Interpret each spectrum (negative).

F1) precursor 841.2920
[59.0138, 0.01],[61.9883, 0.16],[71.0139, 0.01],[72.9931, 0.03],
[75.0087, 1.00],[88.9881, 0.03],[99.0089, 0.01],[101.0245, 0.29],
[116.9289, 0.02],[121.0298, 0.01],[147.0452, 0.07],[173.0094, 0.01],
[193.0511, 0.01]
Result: By mass alone: 101.0245 C4H5O3-, 75.0087 C2H3O3-. Collision energy 27.5.

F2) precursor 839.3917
[59.0138, 1.00] (C2H3O2-),[71.0138, 0.59] (C3H3O2-),[73.0295, 0.12] (C3H5O2-),[83.0137, 0.09] (C4H3O2-),
[85.0294, 0.26] (C4H5O2-),[87.0087, 0.06] (C3H3O3-),[89.0245, 0.18] (C3H5O3-),[101.0244, 0.28] (C4H5O3-),
[113.0244, 0.29] (C5H5O3-),[115.0036, 0.08] (C4H3O4-),[125.0245, 0.11] (C6H5O3-),[133.0142, 0.15] (C4H5O5-),
[143.0348, 0.06] (C6H7O4-),[487.3275, 0.09] (C26H47O8-),[631.3694, 0.40],[649.3799, 0.64],
[650.3848, 0.08],[667.3902, 0.16],[691.3909, 0.33] (C34H59O14-),[709.4009, 0.43],
[710.4074, 0.06],[751.4113, 0.09]
Result: Best ion formula, uncertain: C38H63O20-. Collision energy 27.5.

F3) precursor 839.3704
[59.0138, 1.00] (C2H3O2-),[61.9883, 0.13],[71.0138, 0.04],[85.0295, 0.15] (C4H5O2-),
[96.9601, 0.04],[97.0295, 0.03],[99.0091, 0.05] (C4H3O3-),[101.0245, 0.02],
[115.0404, 0.05] (C5H7O3-),[116.9284, 0.04],[121.0296, 0.02],[124.9881, 0.02],
[142.9987, 0.03],[147.0453, 0.06] (C9H7O2-),[209.1176, 0.02],[441.2263, 0.05],
[457.2226, 0.09],[483.2392, 0.03],[489.2499, 0.02],[525.2493, 0.70] (C30H37O8-),
[526.2516, 0.10],[747.2645, 0.05]
Result: Best ion formula, uncertain: C41H59O18-. Collision energy 27.5.

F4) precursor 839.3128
[59.0138, 0.06] (C2H3O2-),[61.9883, 0.12],[69.0346, 0.09] (C4H5O-),[71.0138, 0.24] (C3H3O2-),
[85.0295, 0.15] (C4H5O2-),[95.0502, 0.06] (C6H7O-),[97.0295, 0.38] (C5H5O2-),[99.0088, 0.92] (C4H3O3-),
[111.0451, 0.09] (C6H7O2-),[115.0401, 0.78] (C5H7O3-),[121.0296, 0.14] (C7H5O2-),[121.0661, 0.06] (C8H9O-),
[123.0453, 0.08] (C7H7O2-),[147.0452, 1.00] (C9H7O2-),[149.0609, 0.07] (C9H9O2-),[151.0402, 0.06] (C8H7O3-),
[165.0555, 0.06] (C9H9O3-),[193.0506, 0.10] (C10H9O4-),[473.1801, 0.19],[491.1920, 0.57] (C25H31O10-),
[747.2652, 0.58],[748.2686, 0.11]
Result: Best ion formula, uncertain: C43H51O17-. Collision energy 27.5.

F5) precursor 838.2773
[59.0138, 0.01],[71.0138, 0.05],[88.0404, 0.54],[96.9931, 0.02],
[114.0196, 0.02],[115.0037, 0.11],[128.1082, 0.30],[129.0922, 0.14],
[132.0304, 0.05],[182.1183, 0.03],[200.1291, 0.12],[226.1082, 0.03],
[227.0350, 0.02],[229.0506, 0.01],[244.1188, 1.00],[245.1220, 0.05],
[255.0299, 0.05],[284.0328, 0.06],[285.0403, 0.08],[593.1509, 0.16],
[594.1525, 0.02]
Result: By mass alone: 129.0922 C7H13O2-, 128.1082 C7H14NO-, 115.0037 C4H3O4-, 88.0404 C3H6NO2-. Collision energy 27.5.

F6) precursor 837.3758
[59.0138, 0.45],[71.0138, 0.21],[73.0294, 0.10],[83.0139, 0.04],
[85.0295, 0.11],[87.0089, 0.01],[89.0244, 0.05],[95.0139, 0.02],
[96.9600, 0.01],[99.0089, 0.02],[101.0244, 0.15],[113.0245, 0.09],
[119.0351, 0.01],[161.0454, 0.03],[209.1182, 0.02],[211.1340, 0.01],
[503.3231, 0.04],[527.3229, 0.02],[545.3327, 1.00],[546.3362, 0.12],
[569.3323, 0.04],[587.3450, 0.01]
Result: By mass alone: 113.0245 C5H5O3-, 101.0244 C4H5O3-, 85.0295 C4H5O2-, 73.0294 C3H5O2-, 71.0138 C3H3O2-, 59.0138 C2H3O2-. Collision energy 27.5.

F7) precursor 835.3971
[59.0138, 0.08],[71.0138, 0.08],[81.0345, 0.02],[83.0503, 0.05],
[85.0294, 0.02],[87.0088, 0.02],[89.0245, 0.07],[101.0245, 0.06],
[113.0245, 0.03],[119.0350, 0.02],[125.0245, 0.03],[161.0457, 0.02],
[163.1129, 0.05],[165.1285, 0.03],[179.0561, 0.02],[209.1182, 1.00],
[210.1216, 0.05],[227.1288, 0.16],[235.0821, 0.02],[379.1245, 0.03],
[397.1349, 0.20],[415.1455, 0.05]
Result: By mass alone: 101.0245 C4H5O3-, 89.0245 C3H5O3-, 83.0503 C5H7O-, 71.0138 C3H3O2-, 59.0138 C2H3O2-. Collision energy 27.5.

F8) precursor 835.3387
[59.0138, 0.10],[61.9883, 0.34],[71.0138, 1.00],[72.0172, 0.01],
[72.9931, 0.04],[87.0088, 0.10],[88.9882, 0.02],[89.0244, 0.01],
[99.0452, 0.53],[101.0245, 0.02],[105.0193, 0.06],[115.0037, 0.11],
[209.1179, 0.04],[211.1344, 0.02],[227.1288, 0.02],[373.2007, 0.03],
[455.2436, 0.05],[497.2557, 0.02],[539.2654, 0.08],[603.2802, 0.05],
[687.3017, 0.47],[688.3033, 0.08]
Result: By mass alone: 115.0037 C4H3O4-, 105.0193 C3H5O4-, 99.0452 C5H7O2-, 87.0088 C3H3O3-, 71.0138 C3H3O2-, 59.0138 C2H3O2-. Collision energy 27.5.

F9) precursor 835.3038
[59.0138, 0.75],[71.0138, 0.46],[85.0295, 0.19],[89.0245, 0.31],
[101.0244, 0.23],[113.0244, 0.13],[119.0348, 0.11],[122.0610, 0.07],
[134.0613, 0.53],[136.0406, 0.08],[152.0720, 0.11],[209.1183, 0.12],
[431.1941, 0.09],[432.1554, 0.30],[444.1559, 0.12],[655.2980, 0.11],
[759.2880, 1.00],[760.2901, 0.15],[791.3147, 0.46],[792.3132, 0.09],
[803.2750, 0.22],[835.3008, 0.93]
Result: Neutral losses: CO2 to 791.3147. By mass alone: 152.0720 C8H10NO2-, 122.0610 C7H8NO-, 113.0244 C5H5O3-, 101.0244 C4H5O3-, 89.0245 C3H5O3-, 85.0295 C4H5O2-, 71.0138 C3H3O2-, 59.0138 C2H3O2-. Collision energy 27.5.

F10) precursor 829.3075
[59.0138, 0.09] (C2H3O2-),[61.9883, 0.86],[71.0138, 0.05] (C3H3O2-),[71.0504, 0.04] (C4H7O-),
[81.0345, 0.04] (C5H5O-),[89.0245, 0.05] (C3H5O3-),[93.0344, 0.04],[95.0504, 0.04],
[97.0296, 0.06] (C5H5O2-),[99.0452, 0.50] (C5H7O2-),[109.0291, 0.04],[111.0450, 0.08] (C6H7O2-),
[121.0297, 0.05] (C7H5O2-),[123.0453, 0.06] (C7H7O2-),[125.0243, 0.09] (C6H5O3-),[139.0400, 0.14] (C7H7O3-),
[147.0452, 1.00] (C9H7O2-),[151.0403, 0.05] (C8H7O3-),[399.1435, 0.04],[499.1970, 0.05],
[529.1870, 0.09] (C31H29O8-),[629.2352, 0.06]
Result: Best ion formula, uncertain: C45H49O15-. Collision energy 27.5.

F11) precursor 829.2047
[59.0138, 0.07] (C2H3O2-),[71.0138, 0.05] (C3H3O2-),[72.9929, 0.02],[75.0087, 0.02],
[83.0139, 0.03],[84.0216, 0.02],[85.0295, 1.00] (C4H5O2-),[111.0088, 0.04] (C5H3O3-),
[119.0503, 0.03],[129.0194, 0.09] (C5H5O4-),[135.0456, 0.03],[147.0299, 0.12] (C5H7O5-),
[161.0243, 0.05] (C9H5O3-),[163.0399, 0.04],[173.0089, 0.03],[191.0197, 0.58] (C6H7O7-),
[209.0302, 0.46] (C6H9O8-),[231.0662, 0.02],[275.0559, 0.02],[337.0553, 0.02],
[355.0667, 0.36],[473.1291, 0.04]
Result: Best ion formula, uncertain: C35H41O23-. Collision energy 27.5.

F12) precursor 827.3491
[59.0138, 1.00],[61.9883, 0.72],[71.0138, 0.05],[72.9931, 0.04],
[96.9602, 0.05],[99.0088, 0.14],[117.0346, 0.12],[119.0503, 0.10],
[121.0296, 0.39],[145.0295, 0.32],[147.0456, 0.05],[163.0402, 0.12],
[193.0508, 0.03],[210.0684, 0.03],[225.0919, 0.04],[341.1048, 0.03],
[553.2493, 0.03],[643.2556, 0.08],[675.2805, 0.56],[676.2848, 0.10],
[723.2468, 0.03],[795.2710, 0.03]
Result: By mass alone: 99.0088 C4H3O3-, 59.0138 C2H3O2-. Collision energy 27.5.

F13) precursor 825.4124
[59.0138, 1.00] (C2H3O2-),[71.0138, 0.40] (C3H3O2-),[73.0295, 0.11] (C3H5O2-),[83.0138, 0.07] (C4H3O2-),
[85.0295, 0.21] (C4H5O2-),[89.0245, 0.08] (C3H5O3-),[95.0139, 0.05] (C5H3O2-),[101.0244, 0.21] (C4H5O3-),
[113.0245, 0.25] (C5H5O3-),[125.0245, 0.15] (C6H5O3-),[143.0349, 0.07] (C6H7O4-),[473.3479, 0.08],
[491.3577, 0.07],[617.3898, 0.31],[618.3903, 0.06],[635.4007, 0.56],
[636.4041, 0.09],[653.4117, 0.16] (C32H61O13-),[677.4119, 0.32] (C34H61O13-),[695.4223, 0.39] (C34H63O14-),
[696.4244, 0.09],[737.4309, 0.08]
Result: Best ion formula, uncertain: C38H65O19-. Collision energy 27.5.

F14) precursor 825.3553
[59.0138, 0.74] (C2H3O2-),[61.9883, 0.33],[71.0139, 0.08] (C3H3O2-),[72.9930, 0.04] (C2HO3-),
[85.0295, 0.14] (C4H5O2-),[87.0089, 0.09] (C3H3O3-),[96.9602, 0.11],[111.0087, 0.09] (C5H3O3-),
[116.9288, 0.18],[385.2747, 0.06] (C25H37O3-),[473.2905, 1.00],[474.2934, 0.16],
[517.2794, 0.16],[559.2913, 0.12] (C31H43O9-),[577.3016, 0.83] (C31H45O10-),[578.3041, 0.11],
[619.3131, 0.05] (C33H47O11-),[655.2714, 0.05],[673.2870, 0.10] (C35H45O13-),[721.3431, 0.06],
[781.3649, 0.19] (C39H57O16- (loss of CO2)),[782.3647, 0.05]
Result: Best ion formula, uncertain: C40H57O18-. Collision energy 27.5.

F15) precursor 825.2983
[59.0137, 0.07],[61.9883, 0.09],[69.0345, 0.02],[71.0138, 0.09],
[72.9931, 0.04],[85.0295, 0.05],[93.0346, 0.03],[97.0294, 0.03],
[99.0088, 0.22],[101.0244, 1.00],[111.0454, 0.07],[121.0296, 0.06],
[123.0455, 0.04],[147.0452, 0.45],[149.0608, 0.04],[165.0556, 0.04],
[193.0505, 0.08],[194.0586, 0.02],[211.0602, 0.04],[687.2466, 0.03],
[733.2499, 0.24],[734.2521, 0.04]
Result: By mass alone: 111.0454 C6H7O2-, 101.0244 C4H5O3-, 99.0088 C4H3O3-, 71.0138 C3H3O2-, 59.0137 C2H3O2-. Collision energy 27.5.

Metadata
Organism listed for the study: Melia azedarach
MS platform: Q Exactive
Title: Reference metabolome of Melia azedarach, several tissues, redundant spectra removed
